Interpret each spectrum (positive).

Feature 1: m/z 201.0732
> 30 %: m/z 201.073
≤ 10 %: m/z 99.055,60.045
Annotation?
Best ion formula, uncertain: C7H14NaO5+. Another ion of the same compound would help confirm this. Retention time: 365 s.

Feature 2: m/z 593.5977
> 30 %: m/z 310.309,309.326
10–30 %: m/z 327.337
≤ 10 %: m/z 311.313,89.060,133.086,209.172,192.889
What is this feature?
[M+H]+ of C38H76N2O2; probably CCCCCCCCCCCCCCCCCC(=O)NCCNC(=O)CCCCCCCCCCCCCCCCC or a near isomer. Likely class: Fatty Acyls. Estimated probability 0.75. Retention time: 366 s.
Ranked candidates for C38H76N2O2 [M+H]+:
  CCCCCCCCCCCCCCCCCC(=O)NCCNC(=O)CCCCCCCCCCCCCCCCC (0.75)
  something else (0.25)
Peak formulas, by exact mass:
  327.337: C20H43N2O+
  310.309: C20H40NO+
  309.326: C20H41N2+

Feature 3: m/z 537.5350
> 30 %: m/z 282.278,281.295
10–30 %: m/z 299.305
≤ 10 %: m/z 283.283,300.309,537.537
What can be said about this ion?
[M+H]+ of C34H68N2O2; a weak lead is N-[2-(hexadecanoylamino)ethyl]hexadecanamide, CCCCCCCCCCCCCCCC(=O)NCCNC(=O)CCCCCCCCCCCCCCC or something close to it. Likely class: Fatty Acyls. Estimated probability 0.68. Retention time: 371 s.
Ranked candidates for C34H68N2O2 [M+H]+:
  N-[2-(hexadecanoylamino)ethyl]hexadecanamide, CCCCCCCCCCCCCCCC(=O)NCCNC(=O)CCCCCCCCCCCCCCC (0.68)
  something else (0.32)
Peak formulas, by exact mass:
  537.537: precursor
  299.305: C18H39N2O+
  282.278: C18H36NO+
  281.295: C18H37N2+

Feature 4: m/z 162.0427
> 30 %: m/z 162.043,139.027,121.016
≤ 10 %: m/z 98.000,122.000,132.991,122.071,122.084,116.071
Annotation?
Ion formula C6H9KN3+; adduct and structure open. Another ion of the same compound would help confirm this. Retention time: 369 s.

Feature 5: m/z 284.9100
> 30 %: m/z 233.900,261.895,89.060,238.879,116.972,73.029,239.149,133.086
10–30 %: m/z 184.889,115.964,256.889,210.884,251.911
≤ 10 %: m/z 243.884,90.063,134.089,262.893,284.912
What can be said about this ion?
Likely inorganic or metal-containing ion. Estimated probability 0.80. Retention time: 357 s.

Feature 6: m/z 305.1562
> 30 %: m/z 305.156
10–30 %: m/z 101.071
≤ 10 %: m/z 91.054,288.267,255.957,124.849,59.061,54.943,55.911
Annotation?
Ion formula C12H26NaO7+; adduct and structure open. Another ion of the same compound would help confirm this. Retention time: 365 s.

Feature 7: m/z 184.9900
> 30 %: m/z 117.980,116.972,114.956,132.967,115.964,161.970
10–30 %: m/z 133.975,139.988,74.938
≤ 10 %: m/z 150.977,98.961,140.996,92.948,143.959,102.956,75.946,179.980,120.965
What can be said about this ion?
Likely inorganic or metal-containing ion. Estimated probability 0.80. Retention time: 355 s.

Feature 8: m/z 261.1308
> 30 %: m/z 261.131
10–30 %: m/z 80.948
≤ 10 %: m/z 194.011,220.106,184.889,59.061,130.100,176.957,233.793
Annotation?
Ion formula C10H22NaO6+; adduct and structure open. Another ion of the same compound would help confirm this. Retention time: 358 s.

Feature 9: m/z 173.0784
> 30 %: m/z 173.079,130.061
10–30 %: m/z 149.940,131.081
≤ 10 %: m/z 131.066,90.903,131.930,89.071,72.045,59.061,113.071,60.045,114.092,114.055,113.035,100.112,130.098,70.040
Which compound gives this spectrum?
Best ion formula, uncertain: C6H14NaO4+. Another ion of the same compound would help confirm this. Retention time: 356 s.

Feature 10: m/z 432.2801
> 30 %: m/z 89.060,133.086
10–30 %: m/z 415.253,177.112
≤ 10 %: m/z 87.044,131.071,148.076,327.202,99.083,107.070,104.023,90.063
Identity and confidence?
[M+NH4]+ of C18H38O10, probably Nonaethylene glycol, OCCOCCOCCOCCOCCOCCOCCOCCOCCO. Estimated probability 0.88. Retention time: 358 s.
Ranked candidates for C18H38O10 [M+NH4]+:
  Nonaethylene glycol, OCCOCCOCCOCCOCCOCCOCCOCCOCCO (0.88)
  something else (0.12)
Peak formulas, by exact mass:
  415.253: C18H39O10+ (NH3 lost)
  177.112: C8H17O4+ (piece *CCOCCOCCOCCO)
  133.086: C6H13O3+ (piece *CCOCCOCCO)
  89.060: C4H9O2+ (piece *CCOCCO)
  87.044: C4H7O2+

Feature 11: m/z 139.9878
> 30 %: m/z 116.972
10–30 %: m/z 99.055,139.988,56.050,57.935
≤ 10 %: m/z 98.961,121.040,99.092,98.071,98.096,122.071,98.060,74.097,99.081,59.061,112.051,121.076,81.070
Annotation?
Likely nickel adduct ion: NiC4H6N2+. Estimated probability 0.60. Retention time: 364 s.

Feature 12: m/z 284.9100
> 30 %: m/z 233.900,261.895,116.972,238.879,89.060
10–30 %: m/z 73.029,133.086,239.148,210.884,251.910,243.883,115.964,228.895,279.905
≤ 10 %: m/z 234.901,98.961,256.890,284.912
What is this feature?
Likely inorganic or metal-containing ion. Estimated probability 0.80. Retention time: 368 s.

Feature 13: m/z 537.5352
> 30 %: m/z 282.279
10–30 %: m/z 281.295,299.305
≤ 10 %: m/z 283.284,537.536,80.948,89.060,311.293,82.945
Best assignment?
[M+H]+ of C34H68N2O2; a weak lead is N-[2-(hexadecanoylamino)ethyl]hexadecanamide, CCCCCCCCCCCCCCCC(=O)NCCNC(=O)CCCCCCCCCCCCCCC or something close to it. Likely class: Fatty Acyls. Estimated probability 0.68. Retention time: 350 s.
Ranked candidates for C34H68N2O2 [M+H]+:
  N-[2-(hexadecanoylamino)ethyl]hexadecanamide, CCCCCCCCCCCCCCCC(=O)NCCNC(=O)CCCCCCCCCCCCCCC (0.68)
  something else (0.32)
Peak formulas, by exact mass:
  537.536: precursor
  299.305: C18H39N2O+
  282.279: C18H36NO+
  281.295: C18H37N2+

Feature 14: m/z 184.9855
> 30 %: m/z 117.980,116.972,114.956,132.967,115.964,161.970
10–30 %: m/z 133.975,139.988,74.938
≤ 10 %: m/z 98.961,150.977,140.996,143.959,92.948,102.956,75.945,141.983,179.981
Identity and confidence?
Likely inorganic or metal-containing ion. Estimated probability 0.80. Retention time: 365 s.

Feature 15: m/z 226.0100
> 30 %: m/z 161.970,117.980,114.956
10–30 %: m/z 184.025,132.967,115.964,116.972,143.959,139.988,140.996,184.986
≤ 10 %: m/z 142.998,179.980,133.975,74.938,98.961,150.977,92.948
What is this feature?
Likely inorganic or metal-containing ion. Estimated probability 0.80. Retention time: 365 s.

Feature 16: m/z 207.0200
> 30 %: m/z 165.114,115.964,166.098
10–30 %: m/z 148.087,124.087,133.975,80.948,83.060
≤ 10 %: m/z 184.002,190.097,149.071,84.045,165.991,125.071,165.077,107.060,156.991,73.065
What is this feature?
Not annotated. Retention time: 353 s.

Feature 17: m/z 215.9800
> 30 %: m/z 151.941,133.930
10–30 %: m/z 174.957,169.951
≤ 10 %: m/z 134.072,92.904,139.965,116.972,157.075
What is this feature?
Likely inorganic or metal-containing ion. Estimated probability 0.80. Retention time: 370 s.

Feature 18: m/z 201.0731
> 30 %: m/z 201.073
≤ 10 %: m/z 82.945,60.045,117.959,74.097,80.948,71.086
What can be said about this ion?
Ion formula C7H14NaO5+; adduct and structure open. Another ion of the same compound would help confirm this. Retention time: 355 s.

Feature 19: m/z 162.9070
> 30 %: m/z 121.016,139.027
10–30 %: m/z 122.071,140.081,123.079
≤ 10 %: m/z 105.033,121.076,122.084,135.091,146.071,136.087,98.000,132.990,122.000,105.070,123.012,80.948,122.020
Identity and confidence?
Unassigned. Retention time: 355 s.

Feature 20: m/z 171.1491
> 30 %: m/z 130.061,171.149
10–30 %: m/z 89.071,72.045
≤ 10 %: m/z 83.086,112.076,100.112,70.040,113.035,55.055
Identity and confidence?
Ion C9H19N2O+, likely [M+H]+ of C9H18N2O; structure open. Much of the strong signal is not assigned to this ion. Retention time: 370 s.

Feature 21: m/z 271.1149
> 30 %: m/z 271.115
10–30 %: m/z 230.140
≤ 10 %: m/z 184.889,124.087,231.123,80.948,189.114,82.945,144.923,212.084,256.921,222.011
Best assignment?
Likely inorganic or metal-containing ion. This scan alone may not settle the call. Estimated probability 0.78. Retention time: 350 s.

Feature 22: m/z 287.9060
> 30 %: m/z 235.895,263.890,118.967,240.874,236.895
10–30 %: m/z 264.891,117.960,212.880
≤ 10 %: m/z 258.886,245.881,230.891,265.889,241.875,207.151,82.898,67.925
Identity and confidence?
Likely inorganic or metal-containing ion. Estimated probability 0.80. Retention time: 372 s.

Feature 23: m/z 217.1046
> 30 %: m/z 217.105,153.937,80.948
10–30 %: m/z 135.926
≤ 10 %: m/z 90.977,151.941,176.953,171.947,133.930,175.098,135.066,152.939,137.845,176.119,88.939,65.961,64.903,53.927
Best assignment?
Likely inorganic or metal-containing ion. Estimated probability 0.80. Retention time: 349 s.

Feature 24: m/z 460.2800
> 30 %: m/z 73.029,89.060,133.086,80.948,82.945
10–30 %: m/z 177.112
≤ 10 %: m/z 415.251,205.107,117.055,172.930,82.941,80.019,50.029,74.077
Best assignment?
Fragments with one fitting formula: 133.086 C6H13O3+, 117.055 C5H9O3+, 89.060 C4H9O2+, 73.029 C3H5O2+. Tentative formulas, best first: C25H38N3O5+ (score 0.47, explains 59%); C21H44NNaO6P+ (score 0.32, explains 59%). Retention time: 352 s.

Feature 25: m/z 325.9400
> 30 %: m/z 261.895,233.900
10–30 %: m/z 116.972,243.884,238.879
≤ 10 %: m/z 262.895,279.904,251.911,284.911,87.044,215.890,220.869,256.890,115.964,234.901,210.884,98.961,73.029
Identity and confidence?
Likely inorganic or metal-containing ion. Estimated probability 0.80. Retention time: 372 s.

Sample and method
Acquired on: Q Exactive
Run type: blank
Method: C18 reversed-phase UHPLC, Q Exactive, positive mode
Project: EMP 500 Metabolomics
Keywords: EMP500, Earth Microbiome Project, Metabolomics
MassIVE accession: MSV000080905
